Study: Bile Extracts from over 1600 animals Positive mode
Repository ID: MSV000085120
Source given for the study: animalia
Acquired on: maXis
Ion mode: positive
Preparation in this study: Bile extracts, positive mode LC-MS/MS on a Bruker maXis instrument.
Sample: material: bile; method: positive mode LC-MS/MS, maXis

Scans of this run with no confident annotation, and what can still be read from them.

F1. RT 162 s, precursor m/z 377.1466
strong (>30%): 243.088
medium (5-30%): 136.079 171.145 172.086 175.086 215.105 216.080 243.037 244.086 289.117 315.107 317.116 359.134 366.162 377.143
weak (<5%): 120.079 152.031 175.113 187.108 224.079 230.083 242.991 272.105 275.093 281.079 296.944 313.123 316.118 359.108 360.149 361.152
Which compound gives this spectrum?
Likely Riboflavin, Cc1cc2nc3c(=O)[nH]c(=O)nc-3n(CC(O)C(O)C(O)CO)c2cc1C (C17H20N4O6, [M+H]+). Class: Pteridines and derivatives.
Ranked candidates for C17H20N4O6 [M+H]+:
Riboflavin, Cc1cc2nc3c(=O)[nH]c(=O)nc-3n(CC(O)C(O)C(O)CO)c2cc1C (0.73)
Cc1cc2nc(-c3nnco3)c(=O)n(CC(O)C(O)C(O)CO)c2cc1C (0.06)
Cc1cc2nc3[nH]c(=O)n(CC(O)C(O)C(O)CO)c(=O)c3nc2cc1C (0.05)
other (0.16)
Peaks:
120.079 C8H10N+
172.086 C10H10N3+
175.086 C10H11N2O+
175.113 C12H15O+
187.108 C8H15N2O3+
215.105 C14H15O2+
216.080 C16H10N+
244.086 C16H10N3+
289.117 C15H17N2O4+
315.107 C15H15N4O4+ (piece *C(O)C(O)Cn1c2nc(=O)[nH]c(=O)c-2nc2cc(C)c(C)cc21)
317.116 C16H17N2O5+
359.134 C17H19N4O5+
377.143 C17H21N4O6+ (precursor)

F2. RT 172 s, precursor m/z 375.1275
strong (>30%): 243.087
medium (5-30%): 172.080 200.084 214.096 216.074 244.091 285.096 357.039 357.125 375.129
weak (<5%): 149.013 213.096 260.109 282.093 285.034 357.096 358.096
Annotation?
Likely formula C17H18N4O6 ([M+H]+, ion C17H19N4O6+). This scan alone may not settle the call.
Ranked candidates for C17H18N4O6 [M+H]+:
1-(a-ribofuranosyl)-lumichrome, Cc1cc2nc3c(=O)[nH]c(=O)n(C4OC(CO)C(O)C4O)c3nc2cc1C (0.15)
Vitamin B2 aldehyde, Cc1cc2nc3c(=O)[nH]c(=O)nc-3n(CC(O)C(O)C(O)C=O)c2cc1C (0.07)
Cc1cc2nc3c(=O)n(C4OC(CO)C(O)C4O)c(=O)nc-3[nH]c2cc1C (in silico) (0.03)
other (0.75)
Peaks:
213.096 C8H13N4O3+
214.096 C12H12N3O+
243.087 C12H11N4O2+
282.093 C13H16NO6+
285.096 C14H13N4O3+
375.129 C17H19N4O6+ (precursor)

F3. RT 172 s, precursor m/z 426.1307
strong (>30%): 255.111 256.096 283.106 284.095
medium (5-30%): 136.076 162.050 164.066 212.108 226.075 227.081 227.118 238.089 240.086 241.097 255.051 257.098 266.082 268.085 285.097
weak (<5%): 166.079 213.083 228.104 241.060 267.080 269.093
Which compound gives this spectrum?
Ranked ion formulas (unconfirmed): C18H24N3O7S+ (100% of fragment height).

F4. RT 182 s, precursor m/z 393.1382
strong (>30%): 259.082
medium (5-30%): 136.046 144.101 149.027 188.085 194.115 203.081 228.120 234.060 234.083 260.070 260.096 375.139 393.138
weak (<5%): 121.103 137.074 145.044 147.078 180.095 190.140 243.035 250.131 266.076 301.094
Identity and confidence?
Ion formula probably C17H21N4O7+. Class: Pteridines and derivatives.
Ranked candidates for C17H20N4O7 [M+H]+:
Cc1cc2nc3c(=O)[nH]c(=O)nc-3n(CC(O)C(O)C(O)CO)c2cc1CO (0.23)
Riboflavol, Cc1cc2nc3c(=O)n(O)c(=O)nc-3n(CC(O)C(O)C(O)CO)c2cc1C (0.13)
Cc1cc2c(cc1C)[n+]([O-])c1c(=O)[nH]c(=O)nc-1n2CC(O)C(O)C(O)CO (0.07)
COc1cc2c(cc1C)nc1c(=O)[nH]c(=O)nc-1n2CC(O)C(O)C(O)CO (0.05)
other (0.52)
Peaks:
144.101 C7H14NO2+
203.081 C11H11N2O2+
234.060 C8H12NO7+
243.035 C7H7N4O6+
250.131 C16H16N3+
266.076 C11H12N3O5+
301.094 C14H13N4O4+
393.138 C17H21N4O7+ (precursor)

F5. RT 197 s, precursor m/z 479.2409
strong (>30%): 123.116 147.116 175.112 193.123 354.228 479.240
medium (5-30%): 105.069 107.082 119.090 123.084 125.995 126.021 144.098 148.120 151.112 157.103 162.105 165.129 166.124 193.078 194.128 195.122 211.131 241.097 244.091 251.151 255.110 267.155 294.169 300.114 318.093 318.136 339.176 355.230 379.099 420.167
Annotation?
Ion formula probably C26H39O6S+. Another ion of the same compound would help confirm this.
Peaks:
105.069 C8H9+
119.090 C6H15S+
123.116 C9H15+
147.116 C11H15+
151.112 C10H15O+
157.103 C9H17S+
165.129 C11H17O+
175.112 C12H15O+
193.123 C12H17O2+
195.122 C8H19O5+
211.131 C12H19O3+
251.151 C11H23O6+
339.176 C18H27O6+
479.240 C26H39O6S+ (precursor)

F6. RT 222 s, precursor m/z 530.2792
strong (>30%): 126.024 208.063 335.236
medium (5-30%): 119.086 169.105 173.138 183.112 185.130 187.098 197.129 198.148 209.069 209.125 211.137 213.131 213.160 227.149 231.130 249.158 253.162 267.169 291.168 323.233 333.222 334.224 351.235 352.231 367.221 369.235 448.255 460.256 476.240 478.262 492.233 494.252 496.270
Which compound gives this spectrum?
Ion formula probably C26H44NO8S+. Class: Steroids and steroid derivatives.
Peaks:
119.086 C9H11+
169.105 C10H17S+
187.098 C9H15O4+
198.148 C11H20NO2+
208.063 C7H14NO4S+
213.131 C12H21OS+
323.233 C23H31O+
334.224 C16H32NO6+
448.255 C25H38NO4S+
476.240 C26H38NO5S+
494.252 C26H40NO6S+

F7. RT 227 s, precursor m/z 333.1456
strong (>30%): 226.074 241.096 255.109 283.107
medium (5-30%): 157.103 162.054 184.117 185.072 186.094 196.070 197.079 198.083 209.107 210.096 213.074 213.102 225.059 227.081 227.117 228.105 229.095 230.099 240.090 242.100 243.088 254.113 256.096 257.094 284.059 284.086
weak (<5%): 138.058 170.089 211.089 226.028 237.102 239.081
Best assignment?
Likely formula C17H20N2O5 ([M+H]+, ion C17H21N2O5+).
Peaks:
162.054 C9H8NO2+
185.072 C11H9N2O+
197.079 C10H13O4+
209.107 C14H13N2+
213.074 C10H13O5+
213.102 C13H13N2O+
227.117 C14H15N2O+
229.095 C13H13N2O2+
237.102 C15H13N2O+
239.081 C14H11N2O2+
241.096 C14H13N2O2+
256.096 C15H14NO3+
257.094 C14H13N2O3+
283.107 C16H15N2O3+

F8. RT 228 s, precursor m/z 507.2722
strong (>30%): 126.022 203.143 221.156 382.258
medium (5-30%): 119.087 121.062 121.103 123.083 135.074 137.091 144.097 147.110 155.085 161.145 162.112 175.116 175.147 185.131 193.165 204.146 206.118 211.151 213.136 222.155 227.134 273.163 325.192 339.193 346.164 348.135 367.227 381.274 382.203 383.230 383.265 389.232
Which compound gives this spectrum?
Ion formula probably C23H43N2O8S+.
Ranked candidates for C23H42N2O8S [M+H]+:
C[N+](C)(C)CC(CC(=O)[O-])OC(=O)CCCCCCCC=CCCCC(=O)NCCS(=O)(=O)O (in silico) (0.19)
other (0.81)
Peaks:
121.062 C3H9N2O3+
126.022 C2H8NO3S+
135.074 C4H11N2O3+
137.091 C4H13N2O3+
155.085 C12H11+
162.112 C7H16NO3+
175.116 C9H19OS+
175.147 C13H19+
185.131 C14H17+
203.143 C14H19O+
206.118 C12H16NO2+
211.151 C13H23S+
213.136 C14H17N2+
346.164 C16H28NO5S+
382.203 C20H32NO4S+
383.265 C18H39O8+
389.232 C20H37O5S+

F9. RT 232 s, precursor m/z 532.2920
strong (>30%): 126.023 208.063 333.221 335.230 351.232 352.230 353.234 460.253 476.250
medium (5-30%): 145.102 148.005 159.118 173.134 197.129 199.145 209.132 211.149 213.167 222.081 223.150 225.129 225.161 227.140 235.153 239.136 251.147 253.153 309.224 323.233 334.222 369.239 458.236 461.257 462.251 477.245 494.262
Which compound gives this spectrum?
Ion formula probably C26H46NO8S+. Class: Steroids and steroid derivatives.
Peaks:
126.023 C2H8NO3S+
145.102 C11H13+
148.005 C4H6NO3S+
173.134 C10H21S+
199.145 C15H19+
208.063 C7H14NO4S+
209.132 C16H17+
213.167 C13H25S+
222.081 C8H16NO4S+
223.150 C14H23S+
225.161 C17H21+
227.140 C16H19O+
323.233 C23H31O+
352.230 C20H34NO2S+
369.239 C24H33O3+
460.253 C26H38NO4S+
462.251 C22H40NO7S+

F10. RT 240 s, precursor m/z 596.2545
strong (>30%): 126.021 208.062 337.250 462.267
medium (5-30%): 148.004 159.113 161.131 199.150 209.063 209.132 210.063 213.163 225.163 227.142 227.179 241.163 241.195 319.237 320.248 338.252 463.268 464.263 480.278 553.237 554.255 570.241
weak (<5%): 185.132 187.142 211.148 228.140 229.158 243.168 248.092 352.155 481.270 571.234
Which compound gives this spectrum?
[M+H]+ of C26H45NO10S2; a weak lead is 3-Sulfocholyltaurine, CC(CCC(=O)NCCS(=O)(=O)O)C1CCC2C3C(O)CC4CC(OS(=O)(=O)O)CCC4(C)C3CC(O)C12C or something close to it. Class: Steroids and steroid derivatives.
Ranked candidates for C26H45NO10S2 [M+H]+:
3-Sulfocholyltaurine, CC(CCC(=O)NCCS(=O)(=O)O)C1CCC2C3C(O)CC4CC(OS(=O)(=O)O)CCC4(C)C3CC(O)C12C (0.40)
CC(CCC(=O)NCCS(=O)(=O)O)C1CCC2C3C(OS(=O)(=O)O)CC4CC(O)CCC4(C)C3CC(O)C12C (0.13)
CC(CCC(=O)NCCS(=O)(=O)O)C1CCC2C3C(OS(=O)(=O)O)C(O)C4CC(O)CCC4(C)C3CCC12C (0.06)
other (0.41)
Peaks:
126.021 C2H8NO3S+
161.131 C12H17+
185.132 C14H17+
209.132 C16H17+
210.063 C7H16NO2S2+
211.148 C16H19+
213.163 C16H21+
225.163 C17H21+
227.142 C16H19O+
227.179 C17H23+
229.158 C16H21O+
241.163 C14H25OS+
319.237 C24H31+
337.250 C24H33O+
570.241 C24H44NO10S2+

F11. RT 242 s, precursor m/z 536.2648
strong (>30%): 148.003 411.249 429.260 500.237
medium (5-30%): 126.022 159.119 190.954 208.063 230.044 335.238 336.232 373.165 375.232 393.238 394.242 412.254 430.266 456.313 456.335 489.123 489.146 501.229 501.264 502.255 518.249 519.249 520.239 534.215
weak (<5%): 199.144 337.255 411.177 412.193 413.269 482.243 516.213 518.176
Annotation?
Likely formula C26H43NO7S ([M+Na]+, ion C26H43NNaO7S+). Class: Steroids and steroid derivatives.
Ranked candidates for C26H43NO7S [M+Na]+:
7-oxo-taurodeoxycholate, CC(CCC(=O)NCCS(=O)(=O)O)C1CCC2C3C(=O)CC4CC(O)CCC4(C)C3CC(O)C12C (0.26)
other (0.74)
Peaks:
126.022 C2H8NO3S+
159.119 C9H19S+
208.063 C7H14NO4S+
411.177 C19H32NaO6S+
412.193 C24H30NO3S+
518.249 C26H41NNaO6S+

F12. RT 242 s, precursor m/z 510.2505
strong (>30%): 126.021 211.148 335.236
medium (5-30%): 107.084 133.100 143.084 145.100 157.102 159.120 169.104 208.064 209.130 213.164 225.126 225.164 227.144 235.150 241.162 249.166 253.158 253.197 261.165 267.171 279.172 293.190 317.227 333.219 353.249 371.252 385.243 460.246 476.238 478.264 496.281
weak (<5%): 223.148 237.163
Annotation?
Ion formula probably C26H40NO7S+.
Peaks:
107.084 C8H11+
126.021 C2H8NO3S+
133.100 C10H13+
143.084 C11H11+
145.100 C11H13+
159.120 C9H19S+
169.104 C10H17S+
208.064 C7H14NO4S+
209.130 C16H17+
225.126 C16H17O+
237.163 C18H21+
241.162 C14H25OS+
253.158 C18H21O+
267.171 C19H23O+
279.172 C20H23O+
333.219 C24H29O+

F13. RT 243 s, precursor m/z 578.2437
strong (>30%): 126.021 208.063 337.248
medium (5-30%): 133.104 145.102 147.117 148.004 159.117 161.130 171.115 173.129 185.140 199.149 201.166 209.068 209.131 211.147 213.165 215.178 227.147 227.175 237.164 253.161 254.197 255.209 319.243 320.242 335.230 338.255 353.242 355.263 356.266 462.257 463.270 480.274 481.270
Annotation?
Ion formula probably C26H44NO9S2+. Class: Steroids and steroid derivatives.
Peaks:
126.021 C2H8NO3S+
133.104 C7H17S+
145.102 C11H13+
147.117 C11H15+
159.117 C12H15+
161.130 C12H17+
171.115 C13H15+
201.166 C12H25S+
208.063 C7H14NO4S+
209.131 C16H17+
211.147 C16H19+
215.178 C16H23+
227.147 C13H23OS+
255.209 C19H27+
337.248 C24H33O+
338.255 C16H36NO6+
480.274 C26H42NO5S+

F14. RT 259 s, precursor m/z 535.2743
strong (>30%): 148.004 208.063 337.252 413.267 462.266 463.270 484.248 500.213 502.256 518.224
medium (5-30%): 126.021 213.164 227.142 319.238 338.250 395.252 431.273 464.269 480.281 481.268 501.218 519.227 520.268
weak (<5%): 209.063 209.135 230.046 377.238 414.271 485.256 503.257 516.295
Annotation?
Ion formula probably C27H44NaO7S+. Another ion of the same compound would help confirm this.

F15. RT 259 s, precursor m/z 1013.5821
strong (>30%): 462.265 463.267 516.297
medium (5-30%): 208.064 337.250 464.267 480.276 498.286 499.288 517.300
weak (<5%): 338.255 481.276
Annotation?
Ion formula probably C52H89N2O13S2+. Another ion of the same compound would help confirm this.
Peaks:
208.064 C7H14NO4S+

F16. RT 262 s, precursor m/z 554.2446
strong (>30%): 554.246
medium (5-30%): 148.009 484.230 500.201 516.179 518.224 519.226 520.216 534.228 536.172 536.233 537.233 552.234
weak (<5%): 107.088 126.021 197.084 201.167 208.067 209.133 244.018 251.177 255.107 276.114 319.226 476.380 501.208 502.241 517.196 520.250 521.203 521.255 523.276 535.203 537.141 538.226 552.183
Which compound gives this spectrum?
Ion formula probably C29H36N3O8+. This scan alone may not settle the call.
Peaks:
209.133 C16H17+
244.018 C7H6N3O7+
255.107 C9H19O8+
276.114 C17H14N3O+
319.226 C20H31O3+
484.230 C27H34NO7+
500.201 C25H30N3O8+
518.224 C29H32N3O6+
536.233 C29H34N3O7+
554.246 C29H36N3O8+ (precursor)
